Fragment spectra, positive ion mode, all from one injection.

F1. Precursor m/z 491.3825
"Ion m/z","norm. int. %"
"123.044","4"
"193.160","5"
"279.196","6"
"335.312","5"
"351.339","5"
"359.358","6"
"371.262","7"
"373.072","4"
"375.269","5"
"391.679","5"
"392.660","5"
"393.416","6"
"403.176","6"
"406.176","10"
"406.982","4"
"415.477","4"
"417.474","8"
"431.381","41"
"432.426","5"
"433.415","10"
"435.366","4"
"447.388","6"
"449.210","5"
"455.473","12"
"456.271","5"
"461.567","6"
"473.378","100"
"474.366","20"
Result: Ion formula probably C29H51N2O4+. Elutes at 2735 s.

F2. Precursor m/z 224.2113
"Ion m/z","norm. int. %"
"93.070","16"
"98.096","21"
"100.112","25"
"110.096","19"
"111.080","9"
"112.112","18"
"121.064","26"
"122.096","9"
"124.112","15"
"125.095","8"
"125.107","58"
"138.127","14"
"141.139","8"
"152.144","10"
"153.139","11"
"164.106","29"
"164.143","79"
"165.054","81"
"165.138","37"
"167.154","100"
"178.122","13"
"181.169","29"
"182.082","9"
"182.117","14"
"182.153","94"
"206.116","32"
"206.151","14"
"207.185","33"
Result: Ion formula probably C13H26N3+. The call may need more than this one scan. Elutes at 2746 s.
Peaks:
  93.070 = C7H9+
  98.096 = C6H12N+
  100.112 = C6H14N+
  110.096 = C7H12N+
  112.112 = C7H14N+
  122.096 = C8H12N+
  124.112 = C8H14N+
  125.107 = C7H13N2+
  138.127 = C9H16N+
  141.139 = C8H17N2+
  153.139 = C9H17N2+
  164.143 = C11H18N+
  165.138 = C10H17N2+
  167.154 = C10H19N2+
  181.169 = C11H21N2+
  207.185 = C13H23N2+

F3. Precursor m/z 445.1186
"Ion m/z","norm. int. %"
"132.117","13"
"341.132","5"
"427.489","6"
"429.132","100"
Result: Reads as siloxane background ion. This scan alone may not settle the call. Elutes at 2713 s.

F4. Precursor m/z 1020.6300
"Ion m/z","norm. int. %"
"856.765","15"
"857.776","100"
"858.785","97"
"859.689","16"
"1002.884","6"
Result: Ion formula probably C50H93NNaO18+. What was isolated is the M+2 isotope of that ion. Elutes at 2702 s.

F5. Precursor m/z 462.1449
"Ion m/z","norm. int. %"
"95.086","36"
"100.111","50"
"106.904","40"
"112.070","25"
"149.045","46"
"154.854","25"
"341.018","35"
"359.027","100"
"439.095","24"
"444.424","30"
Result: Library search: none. Formula: undetermined. By mass alone: 100.111 C6H14N+, 95.086 C7H11+. Elutes at 2730 s.

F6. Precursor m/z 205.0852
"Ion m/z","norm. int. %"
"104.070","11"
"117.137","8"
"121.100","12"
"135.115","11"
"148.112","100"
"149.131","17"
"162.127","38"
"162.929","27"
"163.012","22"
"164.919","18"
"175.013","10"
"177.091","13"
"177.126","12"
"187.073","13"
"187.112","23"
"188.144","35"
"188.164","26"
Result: Ion formula probably C12H13O3+. The call may need more than this one scan. Elutes at 2760 s.

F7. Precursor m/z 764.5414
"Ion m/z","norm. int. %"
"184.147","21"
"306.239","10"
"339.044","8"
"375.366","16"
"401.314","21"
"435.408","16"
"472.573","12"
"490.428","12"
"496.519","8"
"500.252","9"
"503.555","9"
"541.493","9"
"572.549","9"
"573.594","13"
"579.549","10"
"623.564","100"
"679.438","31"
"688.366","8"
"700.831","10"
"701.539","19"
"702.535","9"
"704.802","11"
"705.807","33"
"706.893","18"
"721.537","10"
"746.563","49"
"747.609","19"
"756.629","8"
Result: Ion formula probably C40H79NO10P+. This scan alone may not settle the call. Elutes at 2746 s.

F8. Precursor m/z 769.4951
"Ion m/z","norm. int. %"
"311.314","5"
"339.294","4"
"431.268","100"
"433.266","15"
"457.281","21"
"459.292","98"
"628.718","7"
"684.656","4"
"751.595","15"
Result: Ion formula probably C40H75NaO10P+. This ion alone may not settle the call. Elutes at 2744 s.

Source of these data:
Species: Homo sapiens
Acquired on: LTQ Orbitrap Velos
Material: primary human airway epithelial cells
Extract: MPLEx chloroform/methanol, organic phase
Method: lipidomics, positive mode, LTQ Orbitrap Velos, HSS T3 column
Time: 12 h
Treatment: mock infection
Dataset: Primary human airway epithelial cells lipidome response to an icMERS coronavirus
